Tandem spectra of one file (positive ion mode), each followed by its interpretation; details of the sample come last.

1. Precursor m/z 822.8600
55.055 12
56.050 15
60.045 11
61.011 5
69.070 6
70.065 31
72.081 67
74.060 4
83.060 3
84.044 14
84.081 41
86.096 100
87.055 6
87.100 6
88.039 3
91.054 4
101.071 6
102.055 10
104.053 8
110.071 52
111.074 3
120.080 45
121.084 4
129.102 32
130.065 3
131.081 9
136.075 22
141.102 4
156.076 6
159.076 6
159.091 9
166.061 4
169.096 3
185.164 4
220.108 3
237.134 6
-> Fragments with one fitting formula: 136.075 C8H10NO+, 129.102 C6H13N2O+, 120.080 C8H10N+, 110.071 C5H8N3+, 86.096 C5H12N+, 84.081 C5H10N+, 72.081 C4H10N+, 70.065 C4H8N+. Possible markers: 136.075 (tyrosine immonium), 120.080 (phenylalanine immonium), 110.071 (histidine immonium). No formula scored well. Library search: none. Eluted at 288 s.

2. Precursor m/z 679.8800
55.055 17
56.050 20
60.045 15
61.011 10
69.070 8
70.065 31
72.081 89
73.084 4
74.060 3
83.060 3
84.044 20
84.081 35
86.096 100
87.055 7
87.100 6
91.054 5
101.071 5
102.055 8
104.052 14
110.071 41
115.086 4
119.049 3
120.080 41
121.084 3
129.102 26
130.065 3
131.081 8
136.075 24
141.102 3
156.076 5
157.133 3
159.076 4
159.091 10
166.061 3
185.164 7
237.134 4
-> Fragments with one fitting formula: 136.075 C8H10NO+, 129.102 C6H13N2O+, 120.080 C8H10N+, 110.071 C5H8N3+, 86.096 C5H12N+, 84.081 C5H10N+, 72.081 C4H10N+, 70.065 C4H8N+. Possible markers: 136.075 (tyrosine immonium), 120.080 (phenylalanine immonium), 110.071 (histidine immonium). No formula scored well. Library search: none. Eluted at 283 s.

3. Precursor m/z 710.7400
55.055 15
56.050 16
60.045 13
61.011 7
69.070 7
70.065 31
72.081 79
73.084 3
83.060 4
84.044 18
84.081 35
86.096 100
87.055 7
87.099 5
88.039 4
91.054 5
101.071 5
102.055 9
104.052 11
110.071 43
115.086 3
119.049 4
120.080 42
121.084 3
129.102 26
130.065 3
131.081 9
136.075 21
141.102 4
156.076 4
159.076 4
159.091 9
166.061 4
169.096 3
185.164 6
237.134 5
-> Fragments with one fitting formula: 136.075 C8H10NO+, 129.102 C6H13N2O+, 120.080 C8H10N+, 110.071 C5H8N3+, 86.096 C5H12N+, 84.081 C5H10N+, 72.081 C4H10N+, 70.065 C4H8N+. Possible markers: 136.075 (tyrosine immonium), 120.080 (phenylalanine immonium), 110.071 (histidine immonium). No formula scored well. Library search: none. Eluted at 284 s.

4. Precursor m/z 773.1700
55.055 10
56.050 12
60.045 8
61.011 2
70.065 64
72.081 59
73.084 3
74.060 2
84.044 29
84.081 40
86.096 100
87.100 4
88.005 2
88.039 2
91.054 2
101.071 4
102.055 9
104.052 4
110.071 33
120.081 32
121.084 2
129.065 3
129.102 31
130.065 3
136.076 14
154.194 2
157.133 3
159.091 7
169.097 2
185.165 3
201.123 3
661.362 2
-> Fragments with one fitting formula: 129.102 C6H13N2O+, 120.081 C8H10N+, 110.071 C5H8N3+, 86.096 C5H12N+, 84.081 C5H10N+, 84.044 C4H6NO+, 72.081 C4H10N+, 70.065 C4H8N+. Possible markers: 120.081 (phenylalanine immonium), 110.071 (histidine immonium), 86.096 (leucine or isoleucine immonium). No formula scored well. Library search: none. Eluted at 289 s.

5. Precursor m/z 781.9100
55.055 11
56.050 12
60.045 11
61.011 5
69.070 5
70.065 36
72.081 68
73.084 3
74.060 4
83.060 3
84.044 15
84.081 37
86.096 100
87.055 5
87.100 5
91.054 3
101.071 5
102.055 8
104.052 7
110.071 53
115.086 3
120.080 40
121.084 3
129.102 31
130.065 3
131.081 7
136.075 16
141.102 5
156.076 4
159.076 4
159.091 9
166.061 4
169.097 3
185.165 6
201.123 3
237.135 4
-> Fragments with one fitting formula: 136.075 C8H10NO+, 129.102 C6H13N2O+, 120.080 C8H10N+, 110.071 C5H8N3+, 86.096 C5H12N+, 84.081 C5H10N+, 72.081 C4H10N+, 70.065 C4H8N+. Possible markers: 136.075 (tyrosine immonium), 120.080 (phenylalanine immonium), 110.071 (histidine immonium). No formula scored well. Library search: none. Eluted at 289 s.

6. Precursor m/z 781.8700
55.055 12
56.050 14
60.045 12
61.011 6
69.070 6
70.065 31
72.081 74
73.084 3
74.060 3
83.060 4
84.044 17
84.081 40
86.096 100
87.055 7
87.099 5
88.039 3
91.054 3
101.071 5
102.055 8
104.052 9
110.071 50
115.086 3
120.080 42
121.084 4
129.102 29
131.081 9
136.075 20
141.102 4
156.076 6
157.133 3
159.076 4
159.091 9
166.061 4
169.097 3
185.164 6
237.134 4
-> Fragments with one fitting formula: 136.075 C8H10NO+, 129.102 C6H13N2O+, 120.080 C8H10N+, 110.071 C5H8N3+, 86.096 C5H12N+, 84.081 C5H10N+, 72.081 C4H10N+, 70.065 C4H8N+. Possible markers: 136.075 (tyrosine immonium), 120.080 (phenylalanine immonium), 110.071 (histidine immonium). No formula scored well. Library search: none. Eluted at 281 s.

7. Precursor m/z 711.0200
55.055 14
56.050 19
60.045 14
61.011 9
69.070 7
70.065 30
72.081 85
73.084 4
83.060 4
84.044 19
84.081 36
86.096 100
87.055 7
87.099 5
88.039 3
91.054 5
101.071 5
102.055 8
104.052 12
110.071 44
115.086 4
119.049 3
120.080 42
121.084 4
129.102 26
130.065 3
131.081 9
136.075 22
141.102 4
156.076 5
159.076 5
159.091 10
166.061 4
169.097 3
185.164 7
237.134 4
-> Fragments with one fitting formula: 136.075 C8H10NO+, 129.102 C6H13N2O+, 120.080 C8H10N+, 110.071 C5H8N3+, 86.096 C5H12N+, 84.081 C5H10N+, 72.081 C4H10N+, 70.065 C4H8N+. Possible markers: 136.075 (tyrosine immonium), 120.080 (phenylalanine immonium), 110.071 (histidine immonium). No formula scored well. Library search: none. Eluted at 281 s.

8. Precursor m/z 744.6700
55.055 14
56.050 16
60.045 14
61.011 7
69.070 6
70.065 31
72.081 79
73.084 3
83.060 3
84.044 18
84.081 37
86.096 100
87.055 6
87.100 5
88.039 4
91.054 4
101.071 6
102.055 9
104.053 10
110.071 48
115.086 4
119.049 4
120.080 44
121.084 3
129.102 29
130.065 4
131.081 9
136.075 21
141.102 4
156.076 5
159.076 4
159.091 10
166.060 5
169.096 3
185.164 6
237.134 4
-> Fragments with one fitting formula: 136.075 C8H10NO+, 129.102 C6H13N2O+, 120.080 C8H10N+, 110.071 C5H8N3+, 86.096 C5H12N+, 84.081 C5H10N+, 72.081 C4H10N+, 70.065 C4H8N+. Possible markers: 136.075 (tyrosine immonium), 120.080 (phenylalanine immonium), 110.071 (histidine immonium). No formula scored well. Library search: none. Eluted at 285 s.

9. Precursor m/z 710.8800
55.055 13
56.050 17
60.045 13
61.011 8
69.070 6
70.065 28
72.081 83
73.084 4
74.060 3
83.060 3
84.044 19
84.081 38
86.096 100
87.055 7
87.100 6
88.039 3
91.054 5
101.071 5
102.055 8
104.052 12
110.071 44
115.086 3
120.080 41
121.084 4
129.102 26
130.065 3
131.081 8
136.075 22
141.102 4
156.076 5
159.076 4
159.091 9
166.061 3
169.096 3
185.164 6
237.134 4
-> Fragments with one fitting formula: 136.075 C8H10NO+, 129.102 C6H13N2O+, 120.080 C8H10N+, 110.071 C5H8N3+, 86.096 C5H12N+, 84.081 C5H10N+, 72.081 C4H10N+, 70.065 C4H8N+. Possible markers: 136.075 (tyrosine immonium), 120.080 (phenylalanine immonium), 110.071 (histidine immonium). No formula scored well. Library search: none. Eluted at 282 s.

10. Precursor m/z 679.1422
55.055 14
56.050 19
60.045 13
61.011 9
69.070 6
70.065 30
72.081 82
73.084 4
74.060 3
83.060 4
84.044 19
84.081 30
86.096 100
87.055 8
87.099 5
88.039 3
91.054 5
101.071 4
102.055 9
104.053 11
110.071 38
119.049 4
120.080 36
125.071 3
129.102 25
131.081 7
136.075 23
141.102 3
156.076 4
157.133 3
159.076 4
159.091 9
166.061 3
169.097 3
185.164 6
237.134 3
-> Fragments with one fitting formula: 136.075 C8H10NO+, 129.102 C6H13N2O+, 120.080 C8H10N+, 110.071 C5H8N3+, 86.096 C5H12N+, 84.081 C5H10N+, 72.081 C4H10N+, 70.065 C4H8N+. Possible markers: 136.075 (tyrosine immonium), 120.080 (phenylalanine immonium), 110.071 (histidine immonium). No formula scored well. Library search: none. Eluted at 287 s.

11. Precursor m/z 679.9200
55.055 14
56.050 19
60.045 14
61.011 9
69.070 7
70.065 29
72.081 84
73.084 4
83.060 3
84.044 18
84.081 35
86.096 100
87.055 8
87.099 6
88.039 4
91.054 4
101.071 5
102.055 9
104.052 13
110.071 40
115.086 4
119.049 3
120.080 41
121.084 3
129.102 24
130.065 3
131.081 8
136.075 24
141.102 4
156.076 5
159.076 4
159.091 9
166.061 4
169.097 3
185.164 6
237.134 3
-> Fragments with one fitting formula: 136.075 C8H10NO+, 129.102 C6H13N2O+, 120.080 C8H10N+, 110.071 C5H8N3+, 86.096 C5H12N+, 84.081 C5H10N+, 72.081 C4H10N+, 70.065 C4H8N+. Possible markers: 136.075 (tyrosine immonium), 120.080 (phenylalanine immonium), 110.071 (histidine immonium). No formula scored well. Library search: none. Eluted at 281 s.

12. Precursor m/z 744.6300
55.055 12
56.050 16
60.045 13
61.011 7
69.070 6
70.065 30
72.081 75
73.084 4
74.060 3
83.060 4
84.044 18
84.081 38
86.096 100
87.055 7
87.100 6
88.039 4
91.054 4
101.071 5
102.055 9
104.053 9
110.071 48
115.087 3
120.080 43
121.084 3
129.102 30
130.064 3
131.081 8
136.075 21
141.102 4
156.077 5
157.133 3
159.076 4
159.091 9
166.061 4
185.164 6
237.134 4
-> Fragments with one fitting formula: 136.075 C8H10NO+, 129.102 C6H13N2O+, 120.080 C8H10N+, 110.071 C5H8N3+, 86.096 C5H12N+, 84.081 C5H10N+, 72.081 C4H10N+, 70.065 C4H8N+. Possible markers: 136.075 (tyrosine immonium), 120.080 (phenylalanine immonium), 110.071 (histidine immonium). No formula scored well. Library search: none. Eluted at 286 s.

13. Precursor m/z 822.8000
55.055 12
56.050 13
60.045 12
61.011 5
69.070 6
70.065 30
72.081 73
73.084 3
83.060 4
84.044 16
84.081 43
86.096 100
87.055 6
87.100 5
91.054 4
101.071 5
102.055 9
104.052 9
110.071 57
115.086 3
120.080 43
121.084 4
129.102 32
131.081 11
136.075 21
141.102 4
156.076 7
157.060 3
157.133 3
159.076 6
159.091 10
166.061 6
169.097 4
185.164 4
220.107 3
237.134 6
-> Fragments with one fitting formula: 136.075 C8H10NO+, 129.102 C6H13N2O+, 120.080 C8H10N+, 110.071 C5H8N3+, 86.096 C5H12N+, 84.081 C5H10N+, 72.081 C4H10N+, 70.065 C4H8N+. Possible markers: 136.075 (tyrosine immonium), 120.080 (phenylalanine immonium), 110.071 (histidine immonium). No formula scored well. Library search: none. Eluted at 281 s.

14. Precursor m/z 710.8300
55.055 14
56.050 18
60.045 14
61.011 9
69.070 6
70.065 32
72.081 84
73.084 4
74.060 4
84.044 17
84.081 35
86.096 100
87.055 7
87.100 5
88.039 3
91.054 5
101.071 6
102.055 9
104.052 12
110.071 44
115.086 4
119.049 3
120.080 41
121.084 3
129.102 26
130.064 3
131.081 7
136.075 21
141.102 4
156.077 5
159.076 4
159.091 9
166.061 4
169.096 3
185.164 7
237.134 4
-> Fragments with one fitting formula: 136.075 C8H10NO+, 129.102 C6H13N2O+, 120.080 C8H10N+, 110.071 C5H8N3+, 86.096 C5H12N+, 84.081 C5H10N+, 72.081 C4H10N+, 70.065 C4H8N+. Possible markers: 136.075 (tyrosine immonium), 120.080 (phenylalanine immonium), 110.071 (histidine immonium). No formula scored well. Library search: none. Eluted at 286 s.

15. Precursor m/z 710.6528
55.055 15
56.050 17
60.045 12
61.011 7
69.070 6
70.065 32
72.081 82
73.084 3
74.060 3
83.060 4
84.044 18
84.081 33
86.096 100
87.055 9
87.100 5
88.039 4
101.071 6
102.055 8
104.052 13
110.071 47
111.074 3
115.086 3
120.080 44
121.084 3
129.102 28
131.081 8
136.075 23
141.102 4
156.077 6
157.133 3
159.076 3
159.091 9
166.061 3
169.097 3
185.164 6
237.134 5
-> Fragments with one fitting formula: 136.075 C8H10NO+, 129.102 C6H13N2O+, 120.080 C8H10N+, 110.071 C5H8N3+, 86.096 C5H12N+, 84.081 C5H10N+, 72.081 C4H10N+, 70.065 C4H8N+. Possible markers: 136.075 (tyrosine immonium), 120.080 (phenylalanine immonium), 110.071 (histidine immonium). Candidate ion formulas, none certain: C46H84N3O2+, score 0.32. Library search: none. Eluted at 290 s.

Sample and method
Source: Mus musculus
Instrument: Q Exactive
Preparation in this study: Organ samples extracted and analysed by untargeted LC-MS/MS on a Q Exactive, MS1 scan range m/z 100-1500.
Sex: female
Data set: ABX 3D Mouse Plates 22-28
